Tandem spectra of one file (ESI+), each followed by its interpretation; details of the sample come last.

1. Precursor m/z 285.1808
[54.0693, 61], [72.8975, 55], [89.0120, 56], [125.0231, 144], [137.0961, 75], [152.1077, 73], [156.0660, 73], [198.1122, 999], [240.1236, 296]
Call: Best ion formula, uncertain: C14H25N2O4+. Elutes at 89 s.
Peak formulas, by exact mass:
- m/z 240.1236 C12H18NO4+
- m/z 198.1122 C10H16NO3+
- m/z 156.0660 C7H10NO3+
- m/z 152.1077 C9H14NO+
- m/z 137.0961 C9H13O+
- m/z 125.0231 C6H5O3+

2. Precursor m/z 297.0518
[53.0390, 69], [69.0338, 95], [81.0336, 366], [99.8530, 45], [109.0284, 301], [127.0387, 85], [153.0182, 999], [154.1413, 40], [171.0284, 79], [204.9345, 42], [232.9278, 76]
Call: Formula candidates: C13H14O6P+ (79% of fragment height); C10H12F3N2O3S+ (79% of fragment height). Top candidate: [M+H]+ of C13H13O6P. Under C13H14O6P+: peaks explained: 127.0387 C6H7O3+, 109.0284 C6H5O2+, 81.0336 C5H5O+, 69.0338 C4H5O+, 53.0390 C4H5+. Elutes at 217 s.

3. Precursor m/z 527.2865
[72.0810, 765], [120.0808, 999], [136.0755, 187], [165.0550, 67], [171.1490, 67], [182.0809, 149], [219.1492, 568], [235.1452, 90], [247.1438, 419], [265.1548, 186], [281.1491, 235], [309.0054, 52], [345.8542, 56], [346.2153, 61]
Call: Tentatively Val-Phe-Val-Tyr, CC(C)C(N)C(=O)NC(Cc1ccccc1)C(=O)NC(C(=O)NC(Cc1ccc(O)cc1)C(=O)O)C(C)C or a related isomer (C28H38N4O6, [M+H]+). Elutes at 223 s.
Peak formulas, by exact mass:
- m/z 281.1491 C14H21N2O4+
- m/z 265.1548 C14H21N2O3+
- m/z 247.1438 C14H19N2O2+
- m/z 219.1492 C13H19N2O+
- m/z 182.0809 C9H12NO3+
- m/z 171.1490 C9H19N2O+
- m/z 165.0550 C9H9O3+
- m/z 136.0755 C8H10NO+
- m/z 120.0808 C8H10N+
- m/z 72.0810 C4H10N+
Structure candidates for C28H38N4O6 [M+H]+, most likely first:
- Bilaid B, CC(C)C(NC(=O)C(N)Cc1ccccc1)C(=O)NC(C(=O)NC(Cc1ccc(O)cc1)C(=O)O)C(C)C, p=30%
- Val-Phe-Val-Tyr, CC(C)C(N)C(=O)NC(Cc1ccccc1)C(=O)NC(C(=O)NC(Cc1ccc(O)cc1)C(=O)O)C(C)C, p=10%
- something else, p=60%

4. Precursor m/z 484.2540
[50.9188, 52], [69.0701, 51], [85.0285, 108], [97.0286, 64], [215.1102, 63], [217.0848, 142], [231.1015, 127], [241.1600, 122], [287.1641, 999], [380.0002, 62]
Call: Tentatively CC(C)=CCc1cc(OC2OC(CO)C(O)C(O)C2O)cc(CC=C(C)C)c1C(O)C(=O)O or a related isomer (C24H34O9, [M+NH4]+). Elutes at 167 s.
Peak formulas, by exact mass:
- m/z 287.1641 C18H23O3+
- m/z 231.1015 C14H15O3+
- m/z 217.0848 C13H13O3+
- m/z 97.0286 C5H5O2+
- m/z 85.0285 C4H5O2+
- m/z 69.0701 C5H9+
Structure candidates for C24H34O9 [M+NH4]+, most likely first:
- CC(C)=CCc1cc(OC2OC(CO)C(O)C(O)C2O)cc(CC=C(C)C)c1C(O)C(=O)O, p=38%
- COC(C)(C)C=Cc1cc(C(=O)O)cc(CC=C(C)C)c1OC1OC(CO)C(O)C(O)C1O, p=4%
- CC(C)=CCc1cc(C(OC2OC(CO)C(O)C(O)C2O)C(=O)O)cc(CC=C(C)C)c1O (in silico), p=3%
- CC(C)=CCc1cc(C(O)C(=O)O)cc(CC=C(C)C)c1OC1OC(CO)C(O)C(O)C1O (in silico), p=3%
- something else, p=52%

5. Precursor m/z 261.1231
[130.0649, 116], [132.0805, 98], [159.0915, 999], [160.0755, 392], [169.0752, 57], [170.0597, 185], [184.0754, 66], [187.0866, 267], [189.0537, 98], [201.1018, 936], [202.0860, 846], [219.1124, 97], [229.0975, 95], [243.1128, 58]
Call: [M+H]+ of C14H16N2O3; best candidate, uncertain: methyl (2S)-2-acetamido-3-(1H-indol-3-yl)propanoate, COC(=O)C(Cc1c[nH]c2ccccc12)NC(C)=O. Class: Carboxylic acids and derivatives. Elutes at 174 s.
Peak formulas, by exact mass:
- m/z 243.1128 C14H15N2O2+
- m/z 229.0975 C13H13N2O2+
- m/z 219.1124 C12H15N2O2+
- m/z 202.0860 C12H12NO2+
- m/z 201.1018 C12H13N2O+
- m/z 189.0537 C11H9O3+
- m/z 187.0866 C11H11N2O+
- m/z 184.0754 C12H10NO+
- m/z 170.0597 C11H8NO+
- m/z 169.0752 C11H9N2+
- m/z 160.0755 C10H10NO+
- m/z 159.0915 C10H11N2+
- m/z 132.0805 C9H10N+
- m/z 130.0649 C9H8N+
Structure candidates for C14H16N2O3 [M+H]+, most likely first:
- methyl (2S)-2-acetamido-3-(1H-indol-3-yl)propanoate, COC(=O)C(Cc1c[nH]c2ccccc12)NC(C)=O, p=66%
- N-acetyl-N-[2-(5-hydroxy-1H-indol-3-yl)ethyl]acetamide, CC(=O)N(CCc1c[nH]c2ccc(O)cc12)C(C)=O, p=6%
- something else, p=28%

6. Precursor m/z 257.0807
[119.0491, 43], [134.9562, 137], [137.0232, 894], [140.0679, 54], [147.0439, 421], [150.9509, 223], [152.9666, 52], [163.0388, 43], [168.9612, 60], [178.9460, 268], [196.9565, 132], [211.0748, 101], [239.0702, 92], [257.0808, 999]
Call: Tentatively isoliquiritigenin, O=C(C=Cc1ccc(O)cc1)c1ccc(O)cc1O or a related isomer (C15H12O4, [M+H]+). Elutes at 62 s.
Peak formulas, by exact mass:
- m/z 257.0808 C15H13O4+ precursor
- m/z 239.0702 C15H11O3+
- m/z 211.0748 C14H11O2+
- m/z 163.0388 C9H7O3+
- m/z 147.0439 C9H7O2+
- m/z 137.0232 C7H5O3+
- m/z 119.0491 C8H7O+
Structure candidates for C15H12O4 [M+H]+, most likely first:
- isoliquiritigenin, O=C(C=Cc1ccc(O)cc1)c1ccc(O)cc1O, p=21%
- Liquiritigenin, O=C1CC(c2ccc(O)cc2)Oc2cc(O)ccc21, p=14%
- O=C1C(=C2C=CC(O)=CC2)COc2cc(O)ccc21, p=8%
- something else, p=57%

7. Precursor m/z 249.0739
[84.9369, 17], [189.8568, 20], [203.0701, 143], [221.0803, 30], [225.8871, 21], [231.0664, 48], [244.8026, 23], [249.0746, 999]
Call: Ion formula C11H14NaO5+; adduct and structure open. This ion alone may not settle the call. Elutes at 154 s.

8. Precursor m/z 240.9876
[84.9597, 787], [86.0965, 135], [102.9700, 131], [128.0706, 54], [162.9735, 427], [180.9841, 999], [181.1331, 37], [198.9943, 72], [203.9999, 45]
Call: Not annotated. Elutes at 109 s.

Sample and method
Instrument: Q Exactive
Study design: Benchmarking dataset of NIH natural product library plates pooled and run on a Q Exactive. Runs vary in in-source fragmentation energy and MS2 collision energy. No biological groups are compared.
Method: ddMS2 without in-source fragmentation
Run type: standard
Material: NIH natural products library pooled plates 8, 10, 18, 20, 28
Dataset: IIN - Benchmarking dataset - NIH Natural Products - Dilutions and in-source fragmentation experiments
Tags: Benchmarking
